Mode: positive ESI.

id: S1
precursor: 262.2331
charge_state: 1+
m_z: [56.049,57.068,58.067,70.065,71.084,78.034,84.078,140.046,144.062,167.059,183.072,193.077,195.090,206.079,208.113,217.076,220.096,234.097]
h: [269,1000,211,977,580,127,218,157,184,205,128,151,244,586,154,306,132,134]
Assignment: Fragments with one fitting formula: 56.049 C3H6N+. tR 1.4 min.

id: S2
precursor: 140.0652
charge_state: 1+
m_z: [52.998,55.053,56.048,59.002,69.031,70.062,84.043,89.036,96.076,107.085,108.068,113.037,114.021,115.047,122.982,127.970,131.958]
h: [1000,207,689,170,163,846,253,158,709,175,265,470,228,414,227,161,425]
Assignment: Neutral losses: CO2 to 96.076. Fragments with one fitting formula: 56.048 C3H6N+. tR 1.8 min.

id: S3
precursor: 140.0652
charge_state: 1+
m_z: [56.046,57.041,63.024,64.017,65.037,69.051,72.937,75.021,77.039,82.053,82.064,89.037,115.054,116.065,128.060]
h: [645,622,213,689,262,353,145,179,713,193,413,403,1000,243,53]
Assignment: Not annotated. tR 1.6 min.

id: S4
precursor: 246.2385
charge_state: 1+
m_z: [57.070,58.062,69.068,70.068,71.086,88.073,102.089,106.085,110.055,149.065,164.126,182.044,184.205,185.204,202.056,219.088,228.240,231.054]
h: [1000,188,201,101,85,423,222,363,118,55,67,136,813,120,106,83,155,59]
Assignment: Unassigned. tR 1.7 min.

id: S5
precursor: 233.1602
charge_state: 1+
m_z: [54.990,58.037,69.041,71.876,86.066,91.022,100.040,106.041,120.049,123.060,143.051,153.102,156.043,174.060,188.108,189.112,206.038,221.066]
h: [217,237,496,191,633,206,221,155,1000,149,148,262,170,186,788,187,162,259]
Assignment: Fragments with one fitting formula: 100.040 C4H6NO2+. tR 1.5 min.

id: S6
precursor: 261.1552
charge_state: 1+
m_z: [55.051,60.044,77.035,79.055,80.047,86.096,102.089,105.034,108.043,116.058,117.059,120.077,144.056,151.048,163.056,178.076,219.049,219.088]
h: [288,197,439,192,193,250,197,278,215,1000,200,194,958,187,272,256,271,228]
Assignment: Fragments with one fitting formula: 86.096 C5H12N+, 60.044 C2H6NO+. Commonly read as 86.096 (leucine or isoleucine immonium), though other structures fit. tR 1.5 min.

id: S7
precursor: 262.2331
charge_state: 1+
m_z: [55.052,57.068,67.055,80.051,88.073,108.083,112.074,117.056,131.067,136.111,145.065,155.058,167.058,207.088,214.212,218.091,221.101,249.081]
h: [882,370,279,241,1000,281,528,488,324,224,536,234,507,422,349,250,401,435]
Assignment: Fragments with one fitting formula: 57.068 C4H9+. tR 1.7 min.

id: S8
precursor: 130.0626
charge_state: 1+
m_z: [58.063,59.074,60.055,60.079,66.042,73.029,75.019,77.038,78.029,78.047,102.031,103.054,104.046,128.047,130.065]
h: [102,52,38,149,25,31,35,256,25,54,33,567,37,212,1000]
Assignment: Fragments with one fitting formula: 73.029 C3H5O2+. tR 1.4 min.

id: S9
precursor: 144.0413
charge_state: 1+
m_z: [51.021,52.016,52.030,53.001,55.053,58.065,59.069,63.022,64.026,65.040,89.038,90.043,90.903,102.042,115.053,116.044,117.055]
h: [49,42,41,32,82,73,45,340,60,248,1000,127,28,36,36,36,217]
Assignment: Fragments with one fitting formula: 89.038 C7H5+. tR 1.8 min.

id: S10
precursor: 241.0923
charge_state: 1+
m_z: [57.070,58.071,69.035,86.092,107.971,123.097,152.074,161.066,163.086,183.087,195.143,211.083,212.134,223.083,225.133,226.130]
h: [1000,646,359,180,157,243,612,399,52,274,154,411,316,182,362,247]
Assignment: Neutral losses: H2O to 223.083, CH2O to 211.083. tR 1.7 min.

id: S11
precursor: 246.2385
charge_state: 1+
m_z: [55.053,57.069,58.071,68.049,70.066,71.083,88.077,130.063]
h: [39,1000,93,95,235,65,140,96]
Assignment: No confident match or formula. tR 1.7 min.

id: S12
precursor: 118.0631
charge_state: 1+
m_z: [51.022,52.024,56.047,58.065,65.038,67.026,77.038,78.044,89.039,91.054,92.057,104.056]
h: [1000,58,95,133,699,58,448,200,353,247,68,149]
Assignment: Unassigned. tR 1.5 min.

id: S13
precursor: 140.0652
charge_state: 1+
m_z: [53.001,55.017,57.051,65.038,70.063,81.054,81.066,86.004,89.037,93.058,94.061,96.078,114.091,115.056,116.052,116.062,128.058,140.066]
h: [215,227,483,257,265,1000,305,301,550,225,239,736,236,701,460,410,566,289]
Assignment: Neutral losses: CH2O2 to 94.061. Fragments with one fitting formula: 70.063 C4H8N+. Commonly read as 70.063 (proline immonium), though other structures fit. tR 1.8 min.

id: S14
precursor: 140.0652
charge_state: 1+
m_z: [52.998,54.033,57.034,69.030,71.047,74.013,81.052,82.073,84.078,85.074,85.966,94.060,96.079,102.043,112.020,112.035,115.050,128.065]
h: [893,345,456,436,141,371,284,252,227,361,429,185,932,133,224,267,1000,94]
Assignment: Neutral losses: C2H4 to 112.035, CH2O2 to 94.060. tR 1.5 min.

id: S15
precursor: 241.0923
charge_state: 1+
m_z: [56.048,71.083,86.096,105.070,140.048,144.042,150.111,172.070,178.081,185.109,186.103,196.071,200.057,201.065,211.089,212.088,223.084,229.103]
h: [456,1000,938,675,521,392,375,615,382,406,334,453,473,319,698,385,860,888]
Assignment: Neutral losses: CH3NO to 196.071. Fragments with one fitting formula: 150.111 C6H16NO3+, 105.070 C8H9+, 86.096 C5H12N+, 56.048 C3H6N+. tR 1.7 min.

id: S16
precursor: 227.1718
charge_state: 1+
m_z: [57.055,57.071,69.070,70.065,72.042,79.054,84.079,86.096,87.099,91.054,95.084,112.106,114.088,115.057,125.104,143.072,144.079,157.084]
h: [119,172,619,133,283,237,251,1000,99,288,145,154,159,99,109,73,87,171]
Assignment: Fragments with one fitting formula: 86.096 C5H12N+, 84.079 C5H10N+, 57.071 C4H9+. Commonly read as 86.096 (leucine or isoleucine immonium), 84.079 (lysine or pipecolate immonium), though other structures fit. tR 1.4 min.

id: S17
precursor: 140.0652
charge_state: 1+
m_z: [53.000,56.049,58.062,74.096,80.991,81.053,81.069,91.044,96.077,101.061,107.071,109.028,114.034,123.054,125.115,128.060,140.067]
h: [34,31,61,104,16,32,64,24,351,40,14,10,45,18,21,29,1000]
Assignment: Not annotated. tR 1.8 min.

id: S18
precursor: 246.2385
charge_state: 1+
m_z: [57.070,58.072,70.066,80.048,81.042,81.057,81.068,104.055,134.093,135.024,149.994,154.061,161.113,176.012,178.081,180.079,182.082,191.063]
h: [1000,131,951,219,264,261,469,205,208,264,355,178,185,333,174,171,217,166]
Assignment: Unknown. tR 1.8 min.

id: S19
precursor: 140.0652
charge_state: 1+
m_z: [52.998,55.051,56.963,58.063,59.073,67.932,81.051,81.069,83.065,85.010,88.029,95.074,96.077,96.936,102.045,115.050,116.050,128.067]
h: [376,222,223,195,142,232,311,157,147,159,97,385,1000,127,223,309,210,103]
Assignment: Fragments with one fitting formula: 58.063 C3H8N+. tR 1.6 min.

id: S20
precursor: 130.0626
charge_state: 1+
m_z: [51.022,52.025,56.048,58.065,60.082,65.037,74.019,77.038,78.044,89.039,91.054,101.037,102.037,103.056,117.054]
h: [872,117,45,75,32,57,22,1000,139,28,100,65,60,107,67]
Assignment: Fragments with one fitting formula: 117.054 C5H9O3+, 58.065 C3H8N+. tR 1.4 min.

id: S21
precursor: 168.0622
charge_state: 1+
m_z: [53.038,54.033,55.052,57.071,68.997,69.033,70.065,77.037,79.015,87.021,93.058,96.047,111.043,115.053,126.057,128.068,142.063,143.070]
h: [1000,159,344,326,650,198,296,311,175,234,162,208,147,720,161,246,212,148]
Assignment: C6H11NNaO3+; most likely C6H11NO3 as [M+Na]+. No structure assigned. This scan alone may not settle the call. tR 1.6 min.
Peaks:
  53.038 = C4H5+ loss of C2H6NNaO3
  57.071 = C4H9+ loss of C2H2NNaO3
  68.997 = C3HO2+ loss of C3H10NNaO
  69.033 = C4H5O+ loss of C2H6NNaO2
  70.065 = C4H8N+ loss of C2H3NaO3
  79.015 = C3H4NaO+ loss of C3H7NO2

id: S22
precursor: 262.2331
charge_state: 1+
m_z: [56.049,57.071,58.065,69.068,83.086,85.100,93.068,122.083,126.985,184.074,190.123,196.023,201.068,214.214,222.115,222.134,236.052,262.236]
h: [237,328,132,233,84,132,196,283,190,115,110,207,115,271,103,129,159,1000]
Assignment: Fragments with one fitting formula: 58.065 C3H8N+, 57.071 C4H9+, 56.049 C3H6N+. tR 1.7 min.

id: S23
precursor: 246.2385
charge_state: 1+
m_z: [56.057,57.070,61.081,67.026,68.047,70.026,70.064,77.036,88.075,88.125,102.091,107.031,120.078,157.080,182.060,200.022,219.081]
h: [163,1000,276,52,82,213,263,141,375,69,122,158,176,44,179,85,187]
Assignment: No confident match or formula. tR 1.7 min.

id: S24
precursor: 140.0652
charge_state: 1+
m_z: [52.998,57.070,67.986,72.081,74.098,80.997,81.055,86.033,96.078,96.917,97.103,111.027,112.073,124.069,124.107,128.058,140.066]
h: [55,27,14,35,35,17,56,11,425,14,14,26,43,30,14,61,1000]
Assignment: Not annotated. tR 1.6 min.

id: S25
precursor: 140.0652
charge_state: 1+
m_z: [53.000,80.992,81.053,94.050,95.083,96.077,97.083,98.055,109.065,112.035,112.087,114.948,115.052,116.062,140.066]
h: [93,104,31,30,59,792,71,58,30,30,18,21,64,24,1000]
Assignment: Neutral losses: CO2 to 96.077, C3H9N to 80.992. tR 1.5 min.

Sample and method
Sample origin: Antarctic bacteria
MS platform: Agilent QTOF
Preparation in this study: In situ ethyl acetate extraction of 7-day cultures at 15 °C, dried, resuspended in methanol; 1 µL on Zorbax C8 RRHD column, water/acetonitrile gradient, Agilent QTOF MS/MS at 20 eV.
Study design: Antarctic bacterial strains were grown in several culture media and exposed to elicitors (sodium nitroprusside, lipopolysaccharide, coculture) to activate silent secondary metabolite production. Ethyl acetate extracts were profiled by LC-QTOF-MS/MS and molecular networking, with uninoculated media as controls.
Treatment: untreated control
Medium: R2YE
Title: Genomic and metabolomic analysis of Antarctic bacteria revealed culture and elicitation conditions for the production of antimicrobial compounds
Keywords: Metabolome, Antarctic, Bacteria
